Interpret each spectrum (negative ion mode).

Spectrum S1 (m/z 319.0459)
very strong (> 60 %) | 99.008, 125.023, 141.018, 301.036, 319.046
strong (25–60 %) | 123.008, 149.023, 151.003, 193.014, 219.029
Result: Composition C15H11O8-; not identified further. CE 27.5.

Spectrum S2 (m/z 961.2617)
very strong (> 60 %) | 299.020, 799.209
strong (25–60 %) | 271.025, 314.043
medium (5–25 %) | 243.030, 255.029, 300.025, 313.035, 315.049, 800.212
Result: Tentatively COc1cc(C=CC(=O)OCC2OC(OC3C(Oc4c(-c5ccc(O)c(OC)c5)oc5cc(O)cc(O)c5c4=O)OC(COC4OC(C)C(O)C(O)C4O)C(O)C3O)C(O)C(O)C2O)ccc1O or a related isomer (C44H50O24, [M-H]-). CE 27.5.
Structure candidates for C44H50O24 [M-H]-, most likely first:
- COc1cc(C=CC(=O)OCC2OC(OC3C(Oc4c(-c5ccc(O)c(OC)c5)oc5cc(O)cc(O)c5c4=O)OC(COC4OC(C)C(O)C(O)C4O)C(O)C3O)C(O)C(O)C2O)ccc1O (0.16)
- COc1cc(-c2oc3cc(O)cc(O)c3c(=O)c2OC2OC(COC(=O)C=Cc3ccc(OC4OC(CO)C(O)C(O)C4O)c(OC)c3)C(O)C(O)C2OC2OC(C)C(O)C(O)C2O)ccc1O (in silico) (0.03)
- other (0.81)
Fragment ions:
- 243.030 C13H7O5-
- 313.035 C16H9O7-
- 314.043 C16H10O7-•
- 799.209 C38H39O19-

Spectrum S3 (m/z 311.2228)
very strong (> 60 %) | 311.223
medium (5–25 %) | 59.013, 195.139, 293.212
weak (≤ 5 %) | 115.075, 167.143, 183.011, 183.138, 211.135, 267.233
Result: Tentative composition C18H31O4-. This spectrum alone may not be enough to confirm it. CE 27.5.
Fragment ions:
- 195.139 C12H19O2-
- 211.135 C12H19O3-
- 267.233 C17H31O2- (CO2 lost)
- 293.212 C18H29O3- (H2O lost)
- 311.223 precursor

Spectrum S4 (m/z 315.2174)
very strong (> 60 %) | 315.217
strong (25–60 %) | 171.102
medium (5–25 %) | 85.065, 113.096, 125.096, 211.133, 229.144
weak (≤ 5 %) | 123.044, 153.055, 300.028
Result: Composition C17H31O5-; not identified further. CE 27.5.

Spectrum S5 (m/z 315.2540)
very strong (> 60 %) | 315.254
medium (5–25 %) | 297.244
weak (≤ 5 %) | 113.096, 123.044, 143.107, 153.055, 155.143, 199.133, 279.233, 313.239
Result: C18H35O4-; most likely C18H36O4 as [M-H]-. No structure assigned. CE 27.5.

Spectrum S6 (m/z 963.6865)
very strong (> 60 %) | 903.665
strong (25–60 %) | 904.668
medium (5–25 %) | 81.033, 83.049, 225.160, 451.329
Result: [M+CH3COO]- of C48H88N8O8; best candidate, uncertain: O=C1CCCCC(=O)NCCCCCCNC(=O)CCCCC(=O)NCCCCCCNC(=O)CCCCC(=O)NCCCCCCNC(=O)CCCCC(=O)NCCCCCCN1. CE 27.5.
Structure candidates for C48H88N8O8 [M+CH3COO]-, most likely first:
- O=C1CCCCC(=O)NCCCCCCNC(=O)CCCCC(=O)NCCCCCCNC(=O)CCCCC(=O)NCCCCCCNC(=O)CCCCC(=O)NCCCCCCN1 (0.68)
- other (0.32)
Fragment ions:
- 903.665 C48H87N8O8- (C2H4O2 lost)

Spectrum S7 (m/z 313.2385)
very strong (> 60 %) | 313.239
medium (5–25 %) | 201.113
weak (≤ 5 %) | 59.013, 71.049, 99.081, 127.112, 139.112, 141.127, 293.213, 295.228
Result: Composition C18H33O4-; not identified further. CE 27.5.

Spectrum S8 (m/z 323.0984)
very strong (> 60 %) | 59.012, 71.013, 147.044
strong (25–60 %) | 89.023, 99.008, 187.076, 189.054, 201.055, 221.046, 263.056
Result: Tentative composition C12H19O10-. CE 27.5.

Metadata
Source given for the study: Opuntia dillenii
Mass spectrometer: Q Exactive
Title: Reference metabolome of Opuntia dillenii, several tissues, redundant spectra removed
